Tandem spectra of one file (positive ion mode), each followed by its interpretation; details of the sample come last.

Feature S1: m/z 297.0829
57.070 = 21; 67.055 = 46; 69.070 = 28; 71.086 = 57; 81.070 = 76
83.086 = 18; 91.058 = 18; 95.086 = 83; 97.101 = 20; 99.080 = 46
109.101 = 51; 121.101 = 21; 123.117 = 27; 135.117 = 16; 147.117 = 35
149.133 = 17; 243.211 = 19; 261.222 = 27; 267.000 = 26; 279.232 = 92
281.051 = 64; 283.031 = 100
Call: Reads as metal adduct ion. This scan alone may not settle the call. Observed at 9.4 min.

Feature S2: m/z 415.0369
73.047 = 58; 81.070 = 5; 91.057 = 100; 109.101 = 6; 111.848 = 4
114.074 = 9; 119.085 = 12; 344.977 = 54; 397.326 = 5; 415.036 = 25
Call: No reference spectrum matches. No confident formula. Observed at 9.8 min.

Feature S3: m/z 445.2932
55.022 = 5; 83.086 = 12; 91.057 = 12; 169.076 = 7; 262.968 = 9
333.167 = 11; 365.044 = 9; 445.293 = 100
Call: Ion formula C25H42NaO5+; adduct and structure open. This ion alone may not settle the call. Observed at 10.4 min.

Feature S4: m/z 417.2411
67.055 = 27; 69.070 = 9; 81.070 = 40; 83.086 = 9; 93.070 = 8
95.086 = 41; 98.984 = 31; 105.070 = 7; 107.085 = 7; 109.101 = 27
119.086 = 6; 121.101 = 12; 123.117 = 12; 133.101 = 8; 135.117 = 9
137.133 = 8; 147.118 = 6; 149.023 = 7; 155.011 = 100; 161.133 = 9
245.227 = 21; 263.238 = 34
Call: Fragments: 263.238 C18H31O+, 155.011 C3H8O5P+, 95.086 C7H11+, 81.070 C6H9+. Tentative composition C21H38O6P+. Observed at 10.5 min.
Structure candidates for C21H37O6P [M+H]+, most likely first: CPA(18:2(9Z,12Z)/0:0), CCCCCC=CCC=CCCCCCCCC(=O)OCC1COP(=O)(O)O1: 0.43 | something else: 0.57

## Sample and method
Source: Mus musculus
Instrument: Q Exactive
Study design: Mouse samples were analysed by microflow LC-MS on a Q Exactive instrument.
Preparation in this study: Microflow LC on a Q Exactive.
Sample: method: microflow LC, Q Exactive
Title: 07192021 samples QE data
MassIVE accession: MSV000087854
